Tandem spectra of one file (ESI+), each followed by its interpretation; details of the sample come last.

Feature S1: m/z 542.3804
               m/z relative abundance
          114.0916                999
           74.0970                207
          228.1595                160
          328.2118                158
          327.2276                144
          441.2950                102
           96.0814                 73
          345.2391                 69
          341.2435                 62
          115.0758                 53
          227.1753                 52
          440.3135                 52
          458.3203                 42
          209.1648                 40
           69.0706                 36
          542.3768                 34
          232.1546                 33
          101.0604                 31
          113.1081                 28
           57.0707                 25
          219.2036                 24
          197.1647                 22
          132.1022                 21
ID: Fragments with one fitting formula: 115.0758 C6H11O2+, 114.0916 C6H12NO+, 96.0814 C6H10N+, 74.0970 C4H12N+. It comes off at 6.5 min.

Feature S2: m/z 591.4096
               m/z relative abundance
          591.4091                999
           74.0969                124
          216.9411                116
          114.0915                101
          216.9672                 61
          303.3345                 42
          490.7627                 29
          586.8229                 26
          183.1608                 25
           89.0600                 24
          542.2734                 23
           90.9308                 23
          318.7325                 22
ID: Composition C30H56N4NaO6+; not identified further. Another ion of the same compound would help confirm this. It comes off at 6.5 min.

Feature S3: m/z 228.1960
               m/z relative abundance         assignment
          127.1120                999          C8H15O+
          144.1384                429         C8H18NO+
          126.1279                177          C8H16N+
           71.0498                150           C4H7O+
           57.0706                134            C4H9+
          210.1569                120
           85.0653                104           C5H9O+
          228.1972                 51 C13H26NO2+ precursor
          109.1013                 43           C8H13+
          114.0916                 39
          219.2514                 26
           67.0548                 21
           95.0863                 21
ID: C13H26NO2+; most likely C13H25NO2 as [M+H]+. No structure assigned. Confidence 0.90. It comes off at 6.6 min.

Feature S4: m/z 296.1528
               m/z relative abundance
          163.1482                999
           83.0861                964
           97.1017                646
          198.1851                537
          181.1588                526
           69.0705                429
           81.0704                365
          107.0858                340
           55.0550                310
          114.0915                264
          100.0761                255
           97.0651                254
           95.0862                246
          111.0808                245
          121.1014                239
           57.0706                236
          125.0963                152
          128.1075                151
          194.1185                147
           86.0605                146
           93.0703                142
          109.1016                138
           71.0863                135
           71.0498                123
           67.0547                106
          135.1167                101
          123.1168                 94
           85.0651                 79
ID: Fragments with one fitting formula: 163.1482 C12H19+, 128.1075 C7H14NO+, 125.0963 C8H13O+, 121.1014 C9H13+, 114.0915 C6H12NO+, 111.0808 C7H11O+, 109.1016 C8H13+, 107.0858 C8H11+, 100.0761 C5H10NO+, 97.1017 C7H13+, 97.0651 C6H9O+, 95.0862 C7H11+, 93.0703 C7H9+, 86.0605 C4H8NO+, 85.0651 C5H9O+, 83.0861 C6H11+, 81.0704 C6H9+, 71.0863 C5H11+, 71.0498 C4H7O+, 69.0705 C5H9+, 67.0547 C5H7+. Formula candidates: C12H26NO5S+, score 0.15. It comes off at 6.5 min.

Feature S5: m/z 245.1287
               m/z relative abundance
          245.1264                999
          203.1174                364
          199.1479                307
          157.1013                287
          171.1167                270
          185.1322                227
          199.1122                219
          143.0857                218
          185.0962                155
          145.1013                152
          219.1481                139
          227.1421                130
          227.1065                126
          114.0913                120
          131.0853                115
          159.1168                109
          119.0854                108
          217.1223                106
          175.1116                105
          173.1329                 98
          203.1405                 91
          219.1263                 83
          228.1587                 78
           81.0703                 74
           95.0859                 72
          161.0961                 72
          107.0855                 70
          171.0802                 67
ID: Fragments with one fitting formula: 173.1329 C13H17+, 157.1013 C12H13+, 145.1013 C11H13+, 143.0857 C11H11+, 107.0855 C8H11+, 95.0859 C7H11+, 81.0703 C6H9+. It comes off at 6.7 min.

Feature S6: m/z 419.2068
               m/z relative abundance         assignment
          114.0917                999
          149.0236                570          C8H5O3+
           71.0862                549           C5H11+
           74.0970                469
           57.0705                370            C4H9+
          170.1538                267
           85.1017                255           C6H13+
          109.0649                140           C7H9O+
          228.1591                109
           95.0859                104           C7H11+
           96.0813                103
          209.1637                 94
          157.1014                 93          C12H13+
           75.1004                 93
          149.0961                 88         C10H13O+
          107.0859                 85           C8H11+
          187.1799                 85
          135.0804                 75          C9H11O+
           97.0648                 73           C6H9O+
          123.0807                 73          C8H11O+
          355.1894                 72
           69.0706                 72            C5H9+
          125.0601                 71          C7H9O2+
          159.1174                 71          C12H15+
          313.1807                 69        C20H25O3+
          413.3507                 69
          199.1117                 68         C14H15O+
          105.0702                 66            C8H9+
ID: Best ion formula, uncertain: C23H31O7+. This scan alone may not settle the call. Confidence 0.89. It comes off at 6.7 min.

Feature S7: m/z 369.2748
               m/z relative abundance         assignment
          114.0916                999         C6H12NO+
          172.1331                112        C9H18NO2+
          154.1226                101         C9H16NO+
           74.0971                101          C4H12N+
          218.0796                 76
          268.1899                 35
          109.1014                 32
           69.0705                 31
          157.1010                 28
          133.1013                 26
           95.0859                 26
           75.1005                 25
          121.1017                 23
          159.1169                 23
          173.0959                 22
          169.1018                 22
          123.0809                 22
          303.3257                 22
          119.0862                 22
          143.0849                 21
          297.1852                 21
          223.1497                 21
          253.1577                 21
ID: C20H37N2O4+; most likely C20H36N2O4 as [M+H]+. No structure assigned. Confidence 0.72. It comes off at 6.8 min.

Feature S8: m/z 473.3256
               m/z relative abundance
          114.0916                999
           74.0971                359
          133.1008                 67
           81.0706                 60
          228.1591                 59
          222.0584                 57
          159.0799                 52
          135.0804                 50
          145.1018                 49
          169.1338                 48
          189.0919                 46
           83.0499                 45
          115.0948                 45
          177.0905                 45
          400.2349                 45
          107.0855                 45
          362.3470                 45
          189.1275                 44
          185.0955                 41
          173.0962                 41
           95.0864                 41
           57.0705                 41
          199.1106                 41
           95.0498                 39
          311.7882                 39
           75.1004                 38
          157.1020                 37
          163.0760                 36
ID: Fragments with one fitting formula: 114.0916 C6H12NO+, 81.0706 C6H9+, 74.0971 C4H12N+. It comes off at 6.6 min.

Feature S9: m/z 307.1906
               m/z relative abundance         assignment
          114.0917                999
          135.0804                502          C9H11O+
          145.1008                415          C11H13+
          133.1016                306          C10H13+
          290.1769                277
          261.1489                254        C16H21O3+
          159.1174                245          C12H15+
          191.1066                224        C12H15O2+
          233.1174                224        C14H17O3+
          187.1480                217          C14H19+
          243.1383                213        C16H19O2+
          219.1385                212        C14H19O2+
          173.1328                209          C13H17+
          107.0861                208           C8H11+
          205.1223                204        C13H17O2+
          173.0963                203         C12H13O+
          187.1122                202         C13H15O+
           57.0707                186            C4H9+
          151.0754                184         C9H11O2+
          119.0861                182           C9H11+
          243.1740                180
          161.0970                180         C11H13O+
          289.1422                177
          289.1797                176
          215.1434                174         C15H19O+
          189.1277                173         C13H17O+
           95.0494                162           C6H7O+
          109.0653                160           C7H9O+
ID: C18H27O4+; most likely C18H26O4 as [M+H]+. No structure assigned. Confidence 0.71. It comes off at 6.4 min.

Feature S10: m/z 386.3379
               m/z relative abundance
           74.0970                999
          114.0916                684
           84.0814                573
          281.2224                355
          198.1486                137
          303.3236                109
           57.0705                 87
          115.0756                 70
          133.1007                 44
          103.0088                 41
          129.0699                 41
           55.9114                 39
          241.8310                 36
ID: Formula candidates: C21H44N3O3+, score 0.75. The first would be C21H43N3O3 as [M+H]+. Under C21H44N3O3+: fragments: 198.1486 C11H20NO2+, 133.1007 C10H13+, 129.0699 C10H9+, 115.0756 C6H11O2+, 114.0916 C6H12NO+, 84.0814 C5H10N+, 74.0970 C4H12N+, 57.0705 C4H9+. It comes off at 6.5 min.

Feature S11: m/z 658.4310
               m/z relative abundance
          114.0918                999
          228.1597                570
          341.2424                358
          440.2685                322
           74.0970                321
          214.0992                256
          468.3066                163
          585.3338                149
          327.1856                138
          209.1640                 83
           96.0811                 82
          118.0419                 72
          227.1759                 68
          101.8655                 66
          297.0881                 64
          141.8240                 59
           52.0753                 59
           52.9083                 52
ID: Fragments with one fitting formula: 114.0918 C6H12NO+, 96.0811 C6H10N+, 74.0970 C4H12N+. It comes off at 6.5 min.

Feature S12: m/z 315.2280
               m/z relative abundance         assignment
          226.1804                999       C13H24NO2+
           72.0451                956          C3H6NO+
          180.1748                397         C12H22N+
           81.0706                173            C6H9+
          270.2073                164       C15H28NO3+
          163.1486                163          C12H19+
          114.0917                158         C6H12NO+
          107.0859                143           C8H11+
          269.1529                135
           95.0860                127           C7H11+
          157.1007                122
          209.1327                117
           83.0860                110           C6H11+
          213.1275                 99
          297.1833                 99
          183.1166                 98          C14H15+
          121.1011                 97           C9H13+
          199.1111                 97
          197.1324                 94          C15H17+
          255.1379                 92
          145.1010                 91          C11H13+
          173.1322                 86          C13H17+
          252.1952                 84
          297.1473                 83
          227.1427                 83
          270.0940                 81
          171.1166                 80          C13H15+
          241.1216                 76
ID: Best ion formula, uncertain: C16H31N2O4+. Confidence 0.77. It comes off at 6.7 min.

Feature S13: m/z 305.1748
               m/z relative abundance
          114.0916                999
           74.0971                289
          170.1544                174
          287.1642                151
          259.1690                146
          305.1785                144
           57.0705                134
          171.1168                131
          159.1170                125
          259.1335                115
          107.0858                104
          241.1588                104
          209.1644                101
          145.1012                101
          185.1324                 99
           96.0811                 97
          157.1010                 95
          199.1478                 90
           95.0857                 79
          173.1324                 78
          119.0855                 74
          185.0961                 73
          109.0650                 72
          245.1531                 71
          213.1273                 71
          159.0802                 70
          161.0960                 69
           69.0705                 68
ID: C18H25O4+; most likely C18H24O4 as [M+H]+. No structure assigned. Much of the strong signal is not assigned to this ion. It comes off at 6.5 min.

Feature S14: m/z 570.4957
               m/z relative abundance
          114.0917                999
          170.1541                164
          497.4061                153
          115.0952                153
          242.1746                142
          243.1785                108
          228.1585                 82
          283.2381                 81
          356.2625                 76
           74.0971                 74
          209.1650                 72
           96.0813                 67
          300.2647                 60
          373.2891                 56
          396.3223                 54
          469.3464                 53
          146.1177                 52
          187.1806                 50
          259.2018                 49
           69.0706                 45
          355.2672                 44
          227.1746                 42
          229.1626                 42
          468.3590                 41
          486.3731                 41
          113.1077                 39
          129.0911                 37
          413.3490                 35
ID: Fragments with one fitting formula: 170.1541 C10H20NO+, 146.1177 C7H16NO2+, 114.0917 C6H12NO+, 96.0813 C6H10N+, 74.0971 C4H12N+. It comes off at 6.4 min.

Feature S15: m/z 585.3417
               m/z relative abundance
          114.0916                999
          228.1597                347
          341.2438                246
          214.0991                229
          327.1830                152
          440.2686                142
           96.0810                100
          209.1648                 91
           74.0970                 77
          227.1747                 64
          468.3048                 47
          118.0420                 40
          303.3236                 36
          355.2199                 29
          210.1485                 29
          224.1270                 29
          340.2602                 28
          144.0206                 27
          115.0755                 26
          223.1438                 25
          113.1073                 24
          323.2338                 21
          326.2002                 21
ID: Fragments with one fitting formula: 114.0916 C6H12NO+, 96.0810 C6H10N+, 74.0970 C4H12N+. It comes off at 6.5 min.

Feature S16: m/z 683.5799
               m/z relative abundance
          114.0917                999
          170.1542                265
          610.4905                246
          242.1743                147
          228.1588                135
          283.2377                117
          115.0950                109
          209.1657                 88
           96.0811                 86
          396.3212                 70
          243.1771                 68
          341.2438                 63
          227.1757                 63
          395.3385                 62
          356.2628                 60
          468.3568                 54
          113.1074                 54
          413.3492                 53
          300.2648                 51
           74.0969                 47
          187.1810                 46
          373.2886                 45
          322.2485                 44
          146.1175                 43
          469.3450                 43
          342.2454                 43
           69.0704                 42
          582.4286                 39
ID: Fragments with one fitting formula: 170.1542 C10H20NO+, 114.0917 C6H12NO+, 113.1074 C6H13N2+, 96.0811 C6H10N+. It comes off at 6.5 min.

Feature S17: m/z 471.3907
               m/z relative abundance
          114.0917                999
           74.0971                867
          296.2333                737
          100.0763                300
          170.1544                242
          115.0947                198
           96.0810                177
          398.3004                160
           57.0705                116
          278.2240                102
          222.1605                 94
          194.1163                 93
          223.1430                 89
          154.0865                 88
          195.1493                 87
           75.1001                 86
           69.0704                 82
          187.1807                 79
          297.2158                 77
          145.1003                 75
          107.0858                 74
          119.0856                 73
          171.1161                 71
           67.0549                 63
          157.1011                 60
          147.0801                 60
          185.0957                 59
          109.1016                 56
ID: Fragments with one fitting formula: 170.1544 C10H20NO+, 154.0865 C8H12NO2+, 119.0856 C9H11+, 114.0917 C6H12NO+, 109.1016 C8H13+, 107.0858 C8H11+, 100.0763 C5H10NO+, 96.0810 C6H10N+, 74.0971 C4H12N+, 69.0704 C5H9+, 67.0549 C5H7+, 57.0705 C4H9+. It comes off at 6.8 min.

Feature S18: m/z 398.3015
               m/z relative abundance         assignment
           74.0971                999          C4H12N+
          114.0917                856         C6H12NO+
          170.1540                548        C10H20NO+
          296.2333                497      C16H30N3O2+
          285.0096                491
           96.0815                211          C6H10N+
          100.0761                197         C5H10NO+
          187.1810                177       C10H23N2O+
           57.0706                156            C4H9+
          195.1497                126       C11H19N2O+
          218.1241                105
          169.1702                105        C10H21N2+
          268.9782                 91
          398.3019                 81 C21H40N3O4+ precursor
          154.0864                 74        C8H12NO2+
          297.2180                 58      C16H29N2O3+
          184.1331                 56       C10H18NO2+
          222.1607                 56       C12H20N3O+
          278.2234                 42       C16H28N3O+
          223.1433                 37
           69.0704                 37
          212.1287                 33
          266.9993                 33
          110.0602                 33
           69.0340                 30
          109.0758                 30
          194.1177                 30
          307.2037                 27
ID: Best ion formula, uncertain: C21H40N3O4+. Another ion of the same compound would help confirm this. Confidence 0.73. It comes off at 6.8 min.

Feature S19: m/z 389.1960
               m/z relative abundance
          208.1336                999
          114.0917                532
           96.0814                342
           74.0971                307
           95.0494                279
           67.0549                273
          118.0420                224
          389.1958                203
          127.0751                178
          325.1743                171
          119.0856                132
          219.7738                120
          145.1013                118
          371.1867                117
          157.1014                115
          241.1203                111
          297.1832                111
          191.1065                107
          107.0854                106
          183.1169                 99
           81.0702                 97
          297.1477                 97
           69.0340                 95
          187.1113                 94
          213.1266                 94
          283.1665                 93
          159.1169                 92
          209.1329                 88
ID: Best ion formula, uncertain: C22H29O6+. Much of the strong signal is not assigned to this ion. It comes off at 6.8 min.

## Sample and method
Source given for the study: environmental samples
MS platform: Q Exactive HF
Preparation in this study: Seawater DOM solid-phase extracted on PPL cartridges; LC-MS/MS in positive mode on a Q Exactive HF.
Setting: incubation experiment E1
Material: seawater dissolved organic matter
Extract: PPL solid-phase extraction
Method: LC-MS/MS positive mode, Q Exactive HF
Study: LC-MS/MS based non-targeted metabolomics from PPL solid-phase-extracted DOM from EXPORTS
